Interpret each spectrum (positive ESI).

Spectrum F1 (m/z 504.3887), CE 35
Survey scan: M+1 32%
very strong [over 70%] | 102.0918 [C5H12NO+] 123.1171 [C9H15+] 202.1074 [C9H16NO4+]
strong [30 to 70%] | 81.0705 [C6H9+] 84.0814 [C5H10N+] 159.0654 [C7H11O4+] 216.1231 [C10H18NO4+] 290.1598 [C13H24NO6+]
medium [10 to 30%] | 70.0659 [C4H8N+] 89.0604 99.0446 [C5H7O2+] 115.0393 [C5H7O3+] 118.0688 119.0857 [C9H11+] 120.0577 [C8H8O+•] 130.1592 [C8H20N+] 140.1435 [C9H18N+] 145.0496 [C6H9O4+] 146.1176 [C7H16NO2+] 166.1592 [C11H20N+] 184.1330 [C10H18NO2+] 184.1692 [C11H22NO+] 203.1108 228.1233 [C11H18NO4+] 229.1550 246.1333 [C11H20NO5+] 260.1493 [C12H22NO5+] 283.2634 [C18H35O2+] 284.1860 285.1819 324.2174 334.7285 375.1722 404.1919 467.3474 468.3513
Annotation: Ion formula probably C27H54NO7+. It comes off at 1.9 min.

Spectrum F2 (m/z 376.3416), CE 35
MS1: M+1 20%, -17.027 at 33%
very strong [over 70%] | 70.0658 229.1547
strong [30 to 70%] | 120.0810 302.1860 341.3050 [C21H41O3+ (loss of H2O + NH3)]
medium [10 to 30%] | 57.0707 [C4H9+] 71.0862 [C5H11+] 81.0705 [C6H9+] 84.0814 86.0970 95.0860 [C7H11+] 102.0917 123.1170 [C9H15+] 143.0943 145.0497 202.1073 209.1285 217.1335 275.1756 292.2019 293.1857
weak [up to 10%] | 83.0860 [C6H11+] 85.1018 [C6H13+] 97.1017 [C7H13+] 109.1015 [C8H13+] 116.0708 126.0551 183.1493 184.1329 [C10H18NO2+] 216.1230 218.1286 230.1584 233.1644 245.1287 267.2677 285.2785 [C18H37O2+ (loss of C3H9NO2)]
Annotation: Composition C21H46NO4+; not identified further. A better scan would help confirm this. It comes off at 1.9 min.

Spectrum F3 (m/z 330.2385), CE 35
very strong [over 70%] | 72.0815 [C4H10N+] 86.0970 [C5H12N+] 185.1649 [C10H21N2O+]
strong [30 to 70%] | 88.0762 [C4H10NO+] 116.1073 [C6H14NO+] 123.1171 [C9H15+]
medium [10 to 30%] | 57.0707 [C4H9+] 69.0706 [C5H9+] 70.0658 [C4H8N+] 71.0862 [C5H11+] 81.0706 [C6H9+] 83.0861 [C6H11+] 84.0814 [C5H10N+] 95.0860 [C7H11+] 102.0918 [C5H12NO+] 106.0866 [C4H12NO2+] 143.0944 145.0496 [C6H9O4+] 171.1493 [C9H19N2O+] 202.1075 [C9H16NO4+] 210.1851 [C13H24NO+] 213.1594 [C11H21N2O2+] 219.0419 231.1705 [C11H23N2O3+ (loss of C5H9NO)] 312.3262 313.2736
weak [up to 10%] | 55.0550 [C4H7+] 58.0659 [C3H8N+] 85.1017 [C6H13+] 109.1016 [C8H13+] 120.0574 175.0153 184.1331 [C10H18NO2+] 188.0919 [C8H14NO4+] 268.2635 275.1040
Annotation: Likely formula C16H31N3O4 ([M+H]+, ion C16H32N3O4+). A better scan would help confirm this. The spectrum may be mixed. It comes off at 2.0 min.

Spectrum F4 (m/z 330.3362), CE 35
very strong [over 70%] | 330.3365 [C20H44NO2+ precursor]
medium [10 to 30%] | 72.0814 86.0970 123.1170 [C9H15+] 185.1649
weak [up to 10%] | 57.0706 [C4H9+] 67.0548 [C5H7+] 69.0707 [C5H9+] 70.0657 71.0861 [C5H11+] 81.0705 [C6H9+] 83.0861 [C6H11+] 84.0813 85.1017 [C6H13+] 88.0762 95.0859 [C7H11+] 102.0917 106.0866 109.1013 [C8H13+] 115.0392 116.1072 143.0941 145.0494 154.0859 171.1494 175.0155 188.0914 199.1439 202.1075 210.1850 213.1598 219.0417 231.1704 275.1038 312.3257 [C20H42NO+ (loss of H2O)] 313.2742
Annotation: Composition C20H44NO2+; not identified further. The spectrum may be mixed. It comes off at 2.0 min.

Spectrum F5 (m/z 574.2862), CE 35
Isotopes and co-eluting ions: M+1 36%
very strong [over 70%] | 70.0658 [C4H8N+] 119.0857 [C9H11+] 159.0651 [C7H11O4+] 215.1390 [C10H19N2O3+] 216.1230 [C10H18NO4+]
strong [30 to 70%] | 123.1170 [C9H15+] 360.1651
medium [10 to 30%] | 74.0607 [C3H8NO+] 81.0705 [C6H9+] 84.0814 [C5H10N+] 99.0445 [C5H7O2+] 102.0918 [C5H12NO+] 115.0392 [C5H7O3+] 202.1073 [C9H16NO4+] 243.1829 [C11H23N4O2+]
weak [up to 10%] | 72.0814 [C4H10N+] 86.0970 [C5H12N+] 95.0163 95.0859 [C7H11+] 118.0686 120.0810 [C8H10N+] 133.0649 [C9H9O+] 145.0497 [C6H9O4+] 169.1335 [C9H17N2O+] 176.0919 [C7H14NO4+] 193.1385 229.1550 [C11H21N2O3+] 231.1131 [C13H15N2O2+] 242.1386 [C12H20NO4+] 304.8640 320.1343 [C13H22NO8+] 361.1683 386.1808 411.2023 534.8525 574.2882 [C28H40N5O8+ precursor]
Annotation: Likely formula C28H39N5O8 ([M+H]+, ion C28H40N5O8+). It comes off at 2.0 min.
Chance of each structure for C28H39N5O8 [M+H]+: CC(C)C(NC(=O)C1CCCN1C(=O)C(NC(=O)C(Cc1ccccc1)NC(=O)C1CCC(=O)N1)C(C)O)C(=O)O (in silico): 0.12; other: 0.88

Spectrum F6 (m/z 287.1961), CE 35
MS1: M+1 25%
very strong [over 70%] | 128.1071 [C7H14NO+]
strong [30 to 70%] | 142.1227 [C8H16NO+]
medium [10 to 30%] | 72.0814 [C4H10N+] 81.0705 [C6H9+] 86.0970 [C5H12N+] 123.1170 [C9H15+] 202.1073 [C9H16NO4+ (loss of C5H11N)] 256.2634 268.2630
weak [up to 10%] | 57.0706 [C4H9+] 69.0706 [C5H9+] 70.0657 [C4H8N+] 72.0450 [C3H6NO+] 74.0607 [C3H8NO+] 83.0860 [C6H11+] 84.0814 [C5H10N+] 86.0605 90.0557 93.0704 [C7H9+] 95.0860 [C7H11+] 102.0916 [C5H12NO+] 110.0966 [C7H12N+] 113.0598 [C6H9O2+] 132.1018 [C6H14NO2+] 142.0860 [C7H12NO2+] 143.0944 146.1174 [C7H16NO2+] 174.1124 [C8H16NO3+] 184.1333 [C10H18NO2+] 193.1384 240.2683 246.1331 257.2667 258.2696 269.2673 287.1962 [C14H27N2O4+ precursor]
Annotation: Ion formula probably C14H27N2O4+. It comes off at 2.0 min.

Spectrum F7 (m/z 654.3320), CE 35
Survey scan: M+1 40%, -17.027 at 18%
very strong [over 70%] | 244.1290
strong [30 to 70%] | 70.0658 147.0763 245.1328 337.0233 [C11H15O8P2+] 525.1798 [C25H35O8P2+] 581.2422 [C29H43O8P2+ (loss of C4H11N)]
medium [10 to 30%] | 57.0706 [C4H9+] 147.1168 [C11H15+] 169.1335 185.1647 197.1283 213.1596 393.0858 [C15H23O8P2+] 469.1173 [C21H27O8P2+] 637.3046 [C33H51O8P2+ (loss of NH3)]
weak [up to 10%] | 71.0691 72.0814 83.0497 [C5H7O+] 86.0969 119.0857 [C9H11+] 130.0500 148.0796 170.1370 186.1684 198.1320 211.1441 214.1631 227.1025 239.0466 [C11H12O4P+] 246.1344 310.2123 311.2153 427.2538 [C23H41O3P2+] 441.2533 [C20H43O6P2+] 582.2458
Annotation: Ion formula probably C33H54NO8P2+. A better scan would help confirm this. It comes off at 2.0 min.

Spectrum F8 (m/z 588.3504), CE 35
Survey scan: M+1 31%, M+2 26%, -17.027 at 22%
very strong [over 70%] | 235.1552 263.1502
strong [30 to 70%] | 122.0714 [C6H8N3+] 150.0662 [C7H8N3O+] 183.1492 [C10H19N2O+] 211.1440 [C11H19N2O2+]
medium [10 to 30%] | 70.0658 [C4H8N+] 86.0969 [C5H12N+] 110.0716 [C5H8N3+] 116.0708 [C5H10NO2+] 326.2070 473.2870 [C24H37N6O4+]
weak [up to 10%] | 84.0814 89.0602 95.0610 [C5H7N2+] 102.0920 107.0609 119.0857 [C9H11+] 124.0873 145.0608 178.1340 195.1492 202.1073 [C9H16NO4+] 207.1610 218.1283 223.1441 [C12H19N2O2+] 229.1543 236.1588 264.1539 287.1858 [C15H27O5+] 331.1768 [C17H23N4O3+] 332.2087 360.2029 [C18H26N5O3+] 445.2915 474.2899 588.3525 [C29H46N7O6+ precursor]
Annotation: Likely formula C29H45N7O6 ([M+H]+, ion C29H46N7O6+). It comes off at 2.0 min.

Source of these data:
Sample origin: Bacteroides fragilis
MS platform: Thermo Q-Exactive HF
Strain: ATCC 25285
Material: microbial cells
Time: 24 h
Method: HILIC-HRMS
Treatment: 13C-labelled inulin tracer
Run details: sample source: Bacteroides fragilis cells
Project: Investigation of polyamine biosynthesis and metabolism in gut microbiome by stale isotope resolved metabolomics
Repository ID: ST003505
